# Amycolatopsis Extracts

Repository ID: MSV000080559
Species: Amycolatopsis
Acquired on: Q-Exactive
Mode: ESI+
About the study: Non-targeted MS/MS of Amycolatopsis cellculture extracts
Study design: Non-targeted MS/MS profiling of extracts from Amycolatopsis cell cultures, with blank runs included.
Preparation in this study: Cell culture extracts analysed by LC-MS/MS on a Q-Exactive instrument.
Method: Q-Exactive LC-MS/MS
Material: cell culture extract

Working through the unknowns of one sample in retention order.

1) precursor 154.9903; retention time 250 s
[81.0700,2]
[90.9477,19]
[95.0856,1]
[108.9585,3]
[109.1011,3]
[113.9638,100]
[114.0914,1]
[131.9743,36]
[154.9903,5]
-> Reads as iron adduct ion (FeC4H7N2O+).

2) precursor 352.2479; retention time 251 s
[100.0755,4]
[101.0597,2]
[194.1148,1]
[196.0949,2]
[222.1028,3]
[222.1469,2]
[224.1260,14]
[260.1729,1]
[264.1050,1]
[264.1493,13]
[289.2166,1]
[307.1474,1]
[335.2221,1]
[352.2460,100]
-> By mass alone: 101.0597 C5H9O2+, 100.0755 C5H10NO+. No formula scored well. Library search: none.

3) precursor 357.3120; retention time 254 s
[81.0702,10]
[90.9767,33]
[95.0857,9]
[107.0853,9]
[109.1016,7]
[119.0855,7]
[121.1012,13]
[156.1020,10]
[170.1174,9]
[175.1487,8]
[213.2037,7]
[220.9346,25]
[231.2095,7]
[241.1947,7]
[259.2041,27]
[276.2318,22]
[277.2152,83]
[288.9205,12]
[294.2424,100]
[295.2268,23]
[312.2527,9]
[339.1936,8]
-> By mass alone: 156.1020 C8H14NO2+, 121.1012 C9H13+, 119.0855 C9H11+, 109.1016 C8H13+, 107.0853 C8H11+, 95.0857 C7H11+, 81.0702 C6H9+. No formula scored well. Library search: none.

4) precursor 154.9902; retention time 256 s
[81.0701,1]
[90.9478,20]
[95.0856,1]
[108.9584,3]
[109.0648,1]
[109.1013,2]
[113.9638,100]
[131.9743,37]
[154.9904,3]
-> Reads as iron adduct ion (FeC4H7N2O+).

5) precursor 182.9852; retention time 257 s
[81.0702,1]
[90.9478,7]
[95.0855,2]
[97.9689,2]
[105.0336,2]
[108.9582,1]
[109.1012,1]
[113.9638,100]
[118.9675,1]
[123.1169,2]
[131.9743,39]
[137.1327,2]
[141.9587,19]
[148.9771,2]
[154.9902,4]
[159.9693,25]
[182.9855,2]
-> Likely inorganic or metal-containing ion.

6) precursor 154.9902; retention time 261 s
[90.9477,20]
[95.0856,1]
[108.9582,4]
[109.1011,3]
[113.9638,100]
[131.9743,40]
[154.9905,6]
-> Likely inorganic or metal-containing ion.

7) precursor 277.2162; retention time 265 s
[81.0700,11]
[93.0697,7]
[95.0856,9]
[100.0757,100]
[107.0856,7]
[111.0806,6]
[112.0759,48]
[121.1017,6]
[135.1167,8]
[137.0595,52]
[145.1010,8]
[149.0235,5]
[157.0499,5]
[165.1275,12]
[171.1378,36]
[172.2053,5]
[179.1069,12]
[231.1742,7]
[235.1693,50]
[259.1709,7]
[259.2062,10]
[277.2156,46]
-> Ion formula C18H29O2+; adduct and structure open. Possibly formed in the source.
Fragment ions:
  m/z 81.0700 C6H9+ (C12H20O2 lost)
  m/z 93.0697 C7H9+ (C11H20O2 lost)
  m/z 95.0856 C7H11+ (C11H18O2 lost)
  m/z 107.0856 C8H11+ (C10H18O2 lost)
  m/z 111.0806 C7H11O+ (C11H18O lost)
  m/z 121.1017 C9H13+ (C9H16O2 lost)
  m/z 135.1167 C10H15+ (C8H14O2 lost)
  m/z 137.0595 C8H9O2+ (C10H20 lost)
  m/z 145.1010 C11H13+ (C7H16O2 lost)
  m/z 165.1275 C11H17O+ (C7H12O lost)
  m/z 171.1378 C10H19O2+ (C8H10 lost)
  m/z 179.1069 C11H15O2+ (C7H14 lost)
  m/z 231.1742 C16H23O+ (C2H6O lost)
  m/z 235.1693 C15H23O2+ (C3H6 lost)
  m/z 259.2062 C18H27O+ (H2O lost)
  m/z 277.2156 C18H29O2+ precursor

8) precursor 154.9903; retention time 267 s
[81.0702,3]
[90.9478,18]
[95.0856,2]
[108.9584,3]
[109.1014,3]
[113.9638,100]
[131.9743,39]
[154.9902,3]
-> Reads as iron adduct ion (FeC4H7N2O+).

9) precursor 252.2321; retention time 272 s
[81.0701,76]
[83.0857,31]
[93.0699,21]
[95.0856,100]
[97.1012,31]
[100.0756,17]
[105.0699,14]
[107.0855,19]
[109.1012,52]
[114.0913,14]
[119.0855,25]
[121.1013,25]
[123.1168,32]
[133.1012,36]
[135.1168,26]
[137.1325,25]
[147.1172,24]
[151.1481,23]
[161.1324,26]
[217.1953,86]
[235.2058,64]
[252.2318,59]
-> Ion C16H30NO+, likely [M+H]+ of C16H29NO; structure open.
Fragment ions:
  m/z 81.0701 C6H9+ (C10H21NO lost)
  m/z 83.0857 C6H11+ (C10H19NO lost)
  m/z 93.0699 C7H9+ (C9H21NO lost)
  m/z 95.0856 C7H11+ (C9H19NO lost)
  m/z 97.1012 C7H13+ (C9H17NO lost)
  m/z 100.0756 C5H10NO+ (C11H20 lost)
  m/z 105.0699 C8H9+ (C8H21NO lost)
  m/z 107.0855 C8H11+ (C8H19NO lost)
  m/z 109.1012 C8H13+ (C8H17NO lost)
  m/z 114.0913 C6H12NO+ (C10H18 lost)
  m/z 119.0855 C9H11+ (C7H19NO lost)
  m/z 121.1013 C9H13+ (C7H17NO lost)
  m/z 123.1168 C9H15+ (C7H15NO lost)
  m/z 133.1012 C10H13+ (C6H17NO lost)
  m/z 135.1168 C10H15+ (C6H15NO lost)
  m/z 137.1325 C10H17+ (C6H13NO lost)
  m/z 151.1481 C11H19+ (C5H11NO lost)
  m/z 217.1953 C16H25+ (H2O + NH3 lost)
  m/z 235.2058 C16H27O+ (NH3 lost)
  m/z 252.2318 C16H30NO+ precursor

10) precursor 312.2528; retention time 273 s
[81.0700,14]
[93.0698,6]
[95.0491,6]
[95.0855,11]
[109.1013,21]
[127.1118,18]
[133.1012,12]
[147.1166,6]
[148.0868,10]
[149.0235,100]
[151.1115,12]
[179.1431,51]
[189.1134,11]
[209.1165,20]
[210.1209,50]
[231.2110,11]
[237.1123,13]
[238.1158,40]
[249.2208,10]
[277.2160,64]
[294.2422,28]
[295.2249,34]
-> Ion formula C18H34NO3+; adduct and structure open.

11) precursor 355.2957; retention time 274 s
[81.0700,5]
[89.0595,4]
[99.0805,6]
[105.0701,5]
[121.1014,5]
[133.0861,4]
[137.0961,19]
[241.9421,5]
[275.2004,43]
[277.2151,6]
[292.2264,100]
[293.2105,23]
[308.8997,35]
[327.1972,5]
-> Tentative composition C20H39N2O3+. This ion alone may not settle the call.
Fragment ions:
  m/z 81.0700 C6H9+
  m/z 99.0805 C6H11O+
  m/z 105.0701 C8H9+
  m/z 121.1014 C9H13+
  m/z 137.0961 C9H13O+
  m/z 292.2264 C18H30NO2+ (C2H9NO lost)

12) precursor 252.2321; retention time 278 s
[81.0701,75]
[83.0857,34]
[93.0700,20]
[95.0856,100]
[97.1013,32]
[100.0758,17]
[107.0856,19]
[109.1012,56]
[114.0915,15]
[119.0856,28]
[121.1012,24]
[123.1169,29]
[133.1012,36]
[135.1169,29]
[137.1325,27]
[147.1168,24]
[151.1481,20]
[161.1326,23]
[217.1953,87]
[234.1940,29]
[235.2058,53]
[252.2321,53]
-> A weak lead: FA 16:2 amide, C16H29NO, [M+H]+.
Fragment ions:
  m/z 81.0701 C6H9+ (C10H21NO lost)
  m/z 83.0857 C6H11+ (C10H19NO lost)
  m/z 93.0700 C7H9+ (C9H21NO lost)
  m/z 95.0856 C7H11+ (C9H19NO lost)
  m/z 97.1013 C7H13+ (C9H17NO lost)
  m/z 100.0758 C5H10NO+ (C11H20 lost)
  m/z 107.0856 C8H11+ (C8H19NO lost)
  m/z 109.1012 C8H13+ (C8H17NO lost)
  m/z 114.0915 C6H12NO+ (C10H18 lost)
  m/z 119.0856 C9H11+ (C7H19NO lost)
  m/z 121.1012 C9H13+ (C7H17NO lost)
  m/z 123.1169 C9H15+ (C7H15NO lost)
  m/z 133.1012 C10H13+ (C6H17NO lost)
  m/z 135.1169 C10H15+ (C6H15NO lost)
  m/z 137.1325 C10H17+ (C6H13NO lost)
  m/z 151.1481 C11H19+ (C5H11NO lost)
  m/z 217.1953 C16H25+ (H2O + NH3 lost)
  m/z 235.2058 C16H27O+ (NH3 lost)
  m/z 252.2321 C16H30NO+ precursor

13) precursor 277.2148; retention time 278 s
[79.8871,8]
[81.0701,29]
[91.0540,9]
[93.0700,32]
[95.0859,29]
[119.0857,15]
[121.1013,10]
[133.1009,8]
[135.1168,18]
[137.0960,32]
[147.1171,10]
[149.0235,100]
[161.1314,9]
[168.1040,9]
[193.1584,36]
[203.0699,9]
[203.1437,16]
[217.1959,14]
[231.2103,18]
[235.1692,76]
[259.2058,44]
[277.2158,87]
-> Tentative composition C18H29O2+. Possibly formed in the source.
Fragment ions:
  m/z 81.0701 C6H9+ (C12H20O2 lost)
  m/z 91.0540 C7H7+ (C11H22O2 lost)
  m/z 93.0700 C7H9+ (C11H20O2 lost)
  m/z 95.0859 C7H11+ (C11H18O2 lost)
  m/z 119.0857 C9H11+ (C9H18O2 lost)
  m/z 121.1013 C9H13+ (C9H16O2 lost)
  m/z 133.1009 C10H13+ (C8H16O2 lost)
  m/z 135.1168 C10H15+ (C8H14O2 lost)
  m/z 137.0960 C9H13O+ (C9H16O lost)
  m/z 147.1171 C11H15+ (C7H14O2 lost)
  m/z 193.1584 C13H21O+ (C5H8O lost)
  m/z 203.1437 C14H19O+ (C4H10O lost)
  m/z 217.1959 C16H25+ (C2H4O2 lost)
  m/z 231.2103 C17H27+ (CH2O2 lost)
  m/z 235.1692 C15H23O2+ (C3H6 lost)
  m/z 259.2058 C18H27O+ (H2O lost)
  m/z 277.2158 C18H29O2+ precursor

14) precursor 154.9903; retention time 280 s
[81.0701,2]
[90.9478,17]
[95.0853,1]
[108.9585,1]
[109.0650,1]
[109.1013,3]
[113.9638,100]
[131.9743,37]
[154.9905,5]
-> Reads as iron adduct ion (FeC4H7N2O+).

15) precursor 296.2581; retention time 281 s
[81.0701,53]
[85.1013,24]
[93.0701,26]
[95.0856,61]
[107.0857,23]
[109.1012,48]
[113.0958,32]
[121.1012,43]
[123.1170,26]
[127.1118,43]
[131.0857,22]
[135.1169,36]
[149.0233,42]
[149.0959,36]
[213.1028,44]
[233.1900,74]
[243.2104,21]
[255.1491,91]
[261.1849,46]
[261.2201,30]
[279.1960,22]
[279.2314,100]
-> Probably FA 18:3, C18H30O2, as [M+NH4]+.
Fragment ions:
  m/z 81.0701 C6H9+
  m/z 85.1013 C6H13+
  m/z 93.0701 C7H9+
  m/z 95.0856 C7H11+
  m/z 107.0857 C8H11+ (C10H23NO2 lost)
  m/z 109.1012 C8H13+ (C10H21NO2 lost)
  m/z 113.0958 C7H13O+ (C11H21NO lost)
  m/z 121.1012 C9H13+ (C9H21NO2 lost)
  m/z 123.1170 C9H15+ (C9H19NO2 lost)
  m/z 127.1118 C8H15O+ (C10H19NO lost)
  m/z 131.0857 C10H11+ (C8H23NO2 lost)
  m/z 135.1169 C10H15+ (C8H19NO2 lost)
  m/z 149.0959 C10H13O+ (C8H21NO lost)
  m/z 233.1900 C16H25O+ (C2H9NO lost)
  m/z 243.2104 C18H27+ (2 H2O + NH3 lost)
  m/z 279.2314 C18H31O2+ (NH3 lost)

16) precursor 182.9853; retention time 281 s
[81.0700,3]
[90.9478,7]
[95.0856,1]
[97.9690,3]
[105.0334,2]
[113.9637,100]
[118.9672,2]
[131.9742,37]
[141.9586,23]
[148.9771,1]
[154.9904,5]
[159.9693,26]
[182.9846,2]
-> Likely inorganic or metal-containing ion.

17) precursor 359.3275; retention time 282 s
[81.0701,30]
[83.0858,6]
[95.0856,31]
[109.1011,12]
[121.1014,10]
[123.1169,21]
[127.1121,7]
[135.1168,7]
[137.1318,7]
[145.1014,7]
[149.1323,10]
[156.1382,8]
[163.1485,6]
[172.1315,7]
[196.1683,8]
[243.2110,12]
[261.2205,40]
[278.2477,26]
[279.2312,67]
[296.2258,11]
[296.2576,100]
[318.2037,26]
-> Tentative composition C20H43N2O3+.
Fragment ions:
  m/z 81.0701 C6H9+
  m/z 83.0858 C6H11+
  m/z 95.0856 C7H11+
  m/z 109.1011 C8H13+
  m/z 121.1014 C9H13+
  m/z 123.1169 C9H15+
  m/z 127.1121 C8H15O+
  m/z 135.1168 C10H15+
  m/z 137.1318 C10H17+
  m/z 145.1014 C11H13+
  m/z 149.1323 C11H17+
  m/z 156.1382 C9H18NO+
  m/z 163.1485 C12H19+ (C8H24N2O3 lost)
  m/z 278.2477 C18H32NO+ (C2H11NO2 lost)
  m/z 296.2576 C18H34NO2+ (C2H9NO lost)

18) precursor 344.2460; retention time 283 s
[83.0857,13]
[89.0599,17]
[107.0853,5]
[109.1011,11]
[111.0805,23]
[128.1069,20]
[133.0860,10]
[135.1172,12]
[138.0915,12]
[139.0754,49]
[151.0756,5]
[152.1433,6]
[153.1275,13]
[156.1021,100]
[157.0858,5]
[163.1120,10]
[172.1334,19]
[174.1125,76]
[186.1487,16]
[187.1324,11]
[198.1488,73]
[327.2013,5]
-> By mass alone: 153.1275 C10H17O+, 152.1433 C10H18N+, 138.0915 C8H12NO+, 135.1172 C10H15+, 133.0860 C6H13O3+, 128.1069 C7H14NO+, 111.0805 C7H11O+, 109.1011 C8H13+, 107.0853 C8H11+, 89.0599 C4H9O2+, 83.0857 C6H11+. No formula scored well. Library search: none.

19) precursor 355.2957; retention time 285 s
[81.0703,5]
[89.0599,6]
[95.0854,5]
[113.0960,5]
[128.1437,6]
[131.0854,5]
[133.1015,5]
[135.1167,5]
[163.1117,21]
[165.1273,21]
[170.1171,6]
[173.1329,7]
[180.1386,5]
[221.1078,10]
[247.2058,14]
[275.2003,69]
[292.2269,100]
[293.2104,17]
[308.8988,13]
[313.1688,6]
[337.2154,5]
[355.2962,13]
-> Tentative composition C20H39N2O3+.
Fragment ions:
  m/z 81.0703 C6H9+
  m/z 95.0854 C7H11+
  m/z 113.0960 C7H13O+
  m/z 128.1437 C8H18N+
  m/z 131.0854 C10H11+
  m/z 133.1015 C10H13+
  m/z 135.1167 C10H15+
  m/z 163.1117 C11H15O+ (C9H24N2O2 lost)
  m/z 165.1273 C11H17O+ (C9H22N2O2 lost)
  m/z 170.1171 C9H16NO2+ (C11H23NO lost)
  m/z 173.1329 C13H17+ (C7H22N2O3 lost)
  m/z 180.1386 C11H18NO+ (C9H21NO2 lost)
  m/z 247.2058 C17H27O+ (C3H12N2O2 lost)
  m/z 292.2269 C18H30NO2+ (C2H9NO lost)
  m/z 355.2962 C20H39N2O3+ precursor

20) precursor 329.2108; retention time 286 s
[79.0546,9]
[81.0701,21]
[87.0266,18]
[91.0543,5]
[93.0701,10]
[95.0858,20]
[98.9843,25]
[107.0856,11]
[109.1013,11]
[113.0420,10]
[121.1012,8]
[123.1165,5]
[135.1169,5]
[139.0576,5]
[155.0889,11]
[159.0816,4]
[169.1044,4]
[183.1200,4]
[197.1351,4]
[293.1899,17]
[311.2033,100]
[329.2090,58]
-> Mass differences fit 2 H2O to 293.1899. By mass alone: 135.1169 C10H15+, 121.1012 C9H13+, 109.1013 C8H13+, 107.0856 C8H11+, 95.0858 C7H11+, 93.0701 C7H9+, 81.0701 C6H9+, 79.0546 C6H7+. No formula scored well. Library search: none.

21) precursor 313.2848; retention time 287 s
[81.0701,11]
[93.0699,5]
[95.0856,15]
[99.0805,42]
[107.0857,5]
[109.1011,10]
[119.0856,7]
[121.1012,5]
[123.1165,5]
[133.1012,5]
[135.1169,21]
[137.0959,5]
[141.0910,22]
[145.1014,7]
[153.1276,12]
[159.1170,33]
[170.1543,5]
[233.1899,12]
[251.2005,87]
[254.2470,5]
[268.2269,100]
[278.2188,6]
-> Tentative composition C18H37N2O2+. This scan alone may not settle the call.
Fragment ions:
  m/z 81.0701 C6H9+
  m/z 93.0699 C7H9+
  m/z 95.0856 C7H11+
  m/z 99.0805 C6H11O+
  m/z 107.0857 C8H11+
  m/z 109.1011 C8H13+
  m/z 119.0856 C9H11+ (C9H26N2O2 lost)
  m/z 121.1012 C9H13+ (C9H24N2O2 lost)
  m/z 123.1165 C9H15+ (C9H22N2O2 lost)
  m/z 133.1012 C10H13+ (C8H24N2O2 lost)
  m/z 135.1169 C10H15+ (C8H22N2O2 lost)
  m/z 137.0959 C9H13O+ (C9H24N2O lost)
  m/z 141.0910 C8H13O2+ (C10H24N2 lost)
  m/z 145.1014 C11H13+ (C7H24N2O2 lost)
  m/z 153.1276 C10H17O+ (C8H20N2O lost)
  m/z 159.1170 C12H15+ (C6H22N2O2 lost)
  m/z 170.1543 C10H20NO+ (C8H17NO lost)
  m/z 254.2470 C16H32NO+ (C2H5NO lost)
  m/z 268.2269 C16H30NO2+ (C2H7N lost)

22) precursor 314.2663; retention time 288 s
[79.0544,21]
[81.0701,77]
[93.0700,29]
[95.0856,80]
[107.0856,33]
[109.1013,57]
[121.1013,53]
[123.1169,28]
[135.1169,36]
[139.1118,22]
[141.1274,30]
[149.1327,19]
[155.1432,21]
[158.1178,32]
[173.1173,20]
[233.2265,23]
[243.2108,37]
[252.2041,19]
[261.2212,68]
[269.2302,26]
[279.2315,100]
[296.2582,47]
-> By mass alone: 109.1013 C8H13+, 107.0856 C8H11+, 95.0856 C7H11+, 93.0700 C7H9+, 81.0701 C6H9+, 79.0544 C6H7+. No formula scored well. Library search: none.
